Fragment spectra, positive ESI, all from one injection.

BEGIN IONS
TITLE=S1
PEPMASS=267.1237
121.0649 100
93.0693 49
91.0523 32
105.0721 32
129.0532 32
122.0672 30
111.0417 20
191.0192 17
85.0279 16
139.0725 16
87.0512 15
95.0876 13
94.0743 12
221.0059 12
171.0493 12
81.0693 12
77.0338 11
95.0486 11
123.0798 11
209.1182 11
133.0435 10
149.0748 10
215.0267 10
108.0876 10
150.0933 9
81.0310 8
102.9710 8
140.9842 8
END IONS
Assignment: Best ion formula, uncertain: C14H19O5+. Retention 4.0 min.

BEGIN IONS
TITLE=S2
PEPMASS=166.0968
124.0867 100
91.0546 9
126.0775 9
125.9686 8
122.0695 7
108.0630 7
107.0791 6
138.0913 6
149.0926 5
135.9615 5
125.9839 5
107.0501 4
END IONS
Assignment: Candidate ion formulas, none certain: C8H12N3O+, score 0.10. Neutral losses: C2H2O to 124.0867. Low-mass fragments fit 91.0546 C7H7+. Retention 10.0 min.

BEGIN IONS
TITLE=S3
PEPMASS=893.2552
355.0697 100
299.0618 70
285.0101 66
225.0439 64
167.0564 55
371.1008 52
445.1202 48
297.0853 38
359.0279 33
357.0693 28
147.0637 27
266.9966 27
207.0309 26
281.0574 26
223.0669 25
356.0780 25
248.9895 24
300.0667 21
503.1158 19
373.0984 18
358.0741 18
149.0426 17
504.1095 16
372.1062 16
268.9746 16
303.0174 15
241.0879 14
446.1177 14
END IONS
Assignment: Reads as siloxane background ion. This scan alone may not settle the call. (p = 0.93). Retention 9.5 min.

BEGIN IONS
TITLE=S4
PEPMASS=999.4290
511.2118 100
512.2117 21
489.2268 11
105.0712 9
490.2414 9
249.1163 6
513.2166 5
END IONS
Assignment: Ion C60H64NaO12+, likely [2M+Na]+ of C30H32O6; structure open. Another ion of the same compound would help confirm this. (p = 0.76). Retention 6.4 min.

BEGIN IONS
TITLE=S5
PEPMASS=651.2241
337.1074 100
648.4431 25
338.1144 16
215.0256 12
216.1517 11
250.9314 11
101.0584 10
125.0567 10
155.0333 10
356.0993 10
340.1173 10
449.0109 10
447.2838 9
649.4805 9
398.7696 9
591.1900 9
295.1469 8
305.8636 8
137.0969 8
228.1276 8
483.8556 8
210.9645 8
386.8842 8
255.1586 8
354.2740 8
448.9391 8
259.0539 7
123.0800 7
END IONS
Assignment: Best ion formula, uncertain: C36H36NaO10+. This scan alone may not settle the call. (p = 0.80). Retention 6.7 min.
Fragment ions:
- 123.0800 C8H11O+
- 125.0567 C5H10NaO2+
- 137.0969 C9H13O+
- 155.0333 C7H7O4+
- 216.1517 C15H20O+•
- 255.1586 C14H23O4+
- 337.1074 C20H17O5+

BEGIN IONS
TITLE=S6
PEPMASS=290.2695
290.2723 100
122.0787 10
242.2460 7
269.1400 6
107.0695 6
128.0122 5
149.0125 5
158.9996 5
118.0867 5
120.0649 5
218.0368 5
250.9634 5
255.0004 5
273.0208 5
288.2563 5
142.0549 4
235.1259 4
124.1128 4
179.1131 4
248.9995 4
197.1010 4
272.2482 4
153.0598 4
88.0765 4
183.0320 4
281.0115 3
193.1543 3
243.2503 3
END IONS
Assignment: Low-mass fragments fit 120.0649 C4H10NO3+, 118.0867 C5H12NO2+, 107.0695 C4H11O3+, 88.0765 C4H10NO+. Retention 3.9 min.

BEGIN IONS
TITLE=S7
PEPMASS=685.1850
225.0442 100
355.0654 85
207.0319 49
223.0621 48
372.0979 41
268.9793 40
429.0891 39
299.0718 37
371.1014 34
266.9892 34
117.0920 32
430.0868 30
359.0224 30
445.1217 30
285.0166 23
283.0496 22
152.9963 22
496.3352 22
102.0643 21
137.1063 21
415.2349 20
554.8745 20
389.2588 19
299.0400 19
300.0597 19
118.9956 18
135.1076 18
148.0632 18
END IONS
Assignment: Low-mass fragments fit 117.0920 C6H13O2+. Retention 8.5 min.

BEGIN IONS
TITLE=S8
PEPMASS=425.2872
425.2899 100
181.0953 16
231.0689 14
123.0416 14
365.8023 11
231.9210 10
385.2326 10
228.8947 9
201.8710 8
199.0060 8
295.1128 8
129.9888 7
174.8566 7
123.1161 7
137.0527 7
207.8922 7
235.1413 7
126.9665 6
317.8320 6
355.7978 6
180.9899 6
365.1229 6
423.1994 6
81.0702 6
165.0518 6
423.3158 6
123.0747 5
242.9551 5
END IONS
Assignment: Low-mass fragments fit 123.1161 C9H15+, 81.0702 C6H9+. Retention 7.0 min.

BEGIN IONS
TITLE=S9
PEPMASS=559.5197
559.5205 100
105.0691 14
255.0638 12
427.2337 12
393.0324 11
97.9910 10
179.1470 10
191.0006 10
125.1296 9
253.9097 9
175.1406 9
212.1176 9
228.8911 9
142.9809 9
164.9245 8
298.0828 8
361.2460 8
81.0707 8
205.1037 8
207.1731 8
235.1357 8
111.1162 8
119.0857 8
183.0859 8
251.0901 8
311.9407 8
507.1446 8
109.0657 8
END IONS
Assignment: Best ion formula, uncertain: C34H68N2NaO2+. Another ion of the same compound would help confirm this. Retention 8.6 min.

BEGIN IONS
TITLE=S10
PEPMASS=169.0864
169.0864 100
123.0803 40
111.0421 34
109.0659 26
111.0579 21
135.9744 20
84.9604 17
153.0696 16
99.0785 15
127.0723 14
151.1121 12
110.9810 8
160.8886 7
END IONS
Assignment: The ion is C9H13O3+. Retention 9.8 min.

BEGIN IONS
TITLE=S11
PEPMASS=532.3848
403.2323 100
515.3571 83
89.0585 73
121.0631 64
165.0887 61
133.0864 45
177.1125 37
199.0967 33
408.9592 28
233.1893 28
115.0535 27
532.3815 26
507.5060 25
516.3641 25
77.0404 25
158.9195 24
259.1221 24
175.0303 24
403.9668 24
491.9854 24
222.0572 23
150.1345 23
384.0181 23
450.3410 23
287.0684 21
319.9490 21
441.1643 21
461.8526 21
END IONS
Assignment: Best ion formula, uncertain: C28H54NO8+. Retention 5.4 min.

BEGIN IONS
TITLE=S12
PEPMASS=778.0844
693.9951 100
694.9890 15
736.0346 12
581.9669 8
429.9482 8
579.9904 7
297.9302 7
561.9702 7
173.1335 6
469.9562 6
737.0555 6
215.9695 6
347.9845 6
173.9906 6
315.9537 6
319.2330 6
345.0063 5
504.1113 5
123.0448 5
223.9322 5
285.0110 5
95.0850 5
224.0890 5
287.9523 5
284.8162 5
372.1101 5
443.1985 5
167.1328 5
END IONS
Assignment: Neutral losses: C3H6 to 736.0346. Low-mass fragments fit 173.1335 C13H17+, 123.0448 C7H7O2+, 95.0850 C7H11+. Retention 8.9 min.

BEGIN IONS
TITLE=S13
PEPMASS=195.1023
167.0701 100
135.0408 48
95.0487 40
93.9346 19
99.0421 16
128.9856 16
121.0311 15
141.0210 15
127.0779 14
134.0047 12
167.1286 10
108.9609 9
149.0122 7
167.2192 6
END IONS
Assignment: Ion C11H15O3+, likely [M+H]+ of C11H14O3; structure open. Retention 4.5 min.

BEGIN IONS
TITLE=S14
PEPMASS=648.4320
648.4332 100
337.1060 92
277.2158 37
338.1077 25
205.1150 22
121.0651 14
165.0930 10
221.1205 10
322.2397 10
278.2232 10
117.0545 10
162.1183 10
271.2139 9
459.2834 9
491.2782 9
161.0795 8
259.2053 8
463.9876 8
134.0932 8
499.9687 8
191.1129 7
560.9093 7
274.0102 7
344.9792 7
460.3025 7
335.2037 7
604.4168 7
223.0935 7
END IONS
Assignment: Low-mass fragments fit 121.0651 C8H9O+, 117.0545 C5H9O3+. Retention 5.9 min.

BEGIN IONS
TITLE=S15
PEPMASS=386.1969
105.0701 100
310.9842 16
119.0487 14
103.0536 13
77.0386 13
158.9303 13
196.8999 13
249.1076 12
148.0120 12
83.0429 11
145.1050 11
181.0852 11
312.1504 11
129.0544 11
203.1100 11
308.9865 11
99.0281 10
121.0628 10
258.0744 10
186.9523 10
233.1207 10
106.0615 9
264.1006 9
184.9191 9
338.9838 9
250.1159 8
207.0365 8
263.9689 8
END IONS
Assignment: Best ion formula, uncertain: C22H28NO5+. (p = 0.57). Retention 5.0 min.
Fragment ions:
- 77.0386 C6H5+
- 103.0536 C8H7+
- 105.0701 C8H9+
- 119.0487 C8H7O+
- 129.0544 C6H9O3+
- 181.0852 C10H13O3+
- 258.0744 C14H12NO4+

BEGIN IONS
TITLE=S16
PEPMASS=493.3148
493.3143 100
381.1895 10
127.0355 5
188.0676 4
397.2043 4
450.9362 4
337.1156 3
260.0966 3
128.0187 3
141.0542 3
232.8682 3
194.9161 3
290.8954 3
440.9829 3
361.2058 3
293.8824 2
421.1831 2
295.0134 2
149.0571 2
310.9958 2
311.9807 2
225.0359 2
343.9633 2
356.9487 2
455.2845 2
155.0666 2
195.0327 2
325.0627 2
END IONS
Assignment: Best ion formula, uncertain: C26H46NaO7+. The call may need more than this one scan. Retention 5.4 min.

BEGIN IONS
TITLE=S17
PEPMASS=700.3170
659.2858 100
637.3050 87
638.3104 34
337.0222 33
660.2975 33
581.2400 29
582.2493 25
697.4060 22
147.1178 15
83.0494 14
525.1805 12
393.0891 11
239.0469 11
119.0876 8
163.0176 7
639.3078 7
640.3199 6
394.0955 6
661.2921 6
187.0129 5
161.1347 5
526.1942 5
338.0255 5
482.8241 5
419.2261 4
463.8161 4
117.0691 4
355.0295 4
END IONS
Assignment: Low-mass fragments fit 147.1178 C11H15+, 83.0494 C5H7O+. Retention 7.1 min.

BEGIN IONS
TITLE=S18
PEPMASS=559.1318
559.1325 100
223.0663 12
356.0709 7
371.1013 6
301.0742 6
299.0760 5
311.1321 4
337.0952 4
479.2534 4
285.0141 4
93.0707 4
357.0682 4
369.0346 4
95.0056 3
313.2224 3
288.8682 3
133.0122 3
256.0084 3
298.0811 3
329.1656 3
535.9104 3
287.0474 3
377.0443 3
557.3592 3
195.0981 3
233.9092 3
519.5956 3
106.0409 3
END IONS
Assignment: Low-mass fragments fit 93.0707 C7H9+. Retention 7.3 min.

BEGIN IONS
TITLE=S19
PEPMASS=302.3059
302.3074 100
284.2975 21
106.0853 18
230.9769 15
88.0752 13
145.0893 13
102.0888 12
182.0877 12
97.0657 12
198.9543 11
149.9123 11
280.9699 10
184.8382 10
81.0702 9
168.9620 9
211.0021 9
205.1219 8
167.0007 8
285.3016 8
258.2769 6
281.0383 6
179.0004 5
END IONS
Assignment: The ion is C18H40NO2+. Retention 4.4 min.

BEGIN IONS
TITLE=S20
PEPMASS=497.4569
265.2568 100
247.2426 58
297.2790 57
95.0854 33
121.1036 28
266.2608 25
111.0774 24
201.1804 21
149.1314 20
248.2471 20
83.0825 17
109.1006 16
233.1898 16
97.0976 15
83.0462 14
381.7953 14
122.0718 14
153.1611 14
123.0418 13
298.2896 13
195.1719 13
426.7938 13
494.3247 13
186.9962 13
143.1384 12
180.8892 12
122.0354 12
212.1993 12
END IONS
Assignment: Best ion formula, uncertain: C31H61O4+. Much of the strong signal is not assigned to this ion. Retention 9.3 min.

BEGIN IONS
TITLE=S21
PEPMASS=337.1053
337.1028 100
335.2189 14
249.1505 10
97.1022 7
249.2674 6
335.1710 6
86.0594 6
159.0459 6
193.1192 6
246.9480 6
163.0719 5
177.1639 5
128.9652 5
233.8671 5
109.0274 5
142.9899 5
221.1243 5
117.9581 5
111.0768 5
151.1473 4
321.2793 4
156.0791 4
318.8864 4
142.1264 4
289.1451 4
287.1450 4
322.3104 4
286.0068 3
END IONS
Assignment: Low-mass fragments fit 97.1022 C7H13+, 86.0594 C4H8NO+. Retention 9.9 min.

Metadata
MS platform: maXis
Study design: Longitudinal fecal metabolomics of human infant stool samples collected at about months of age. The design is observational, with sample groups such as delivery mode (C-section or vaginal) and recent antibiotic use.
This injection: run type: blank
Study: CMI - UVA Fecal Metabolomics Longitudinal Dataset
Tags: CMI, GNPS, Fecal, Metabolomics
Accession: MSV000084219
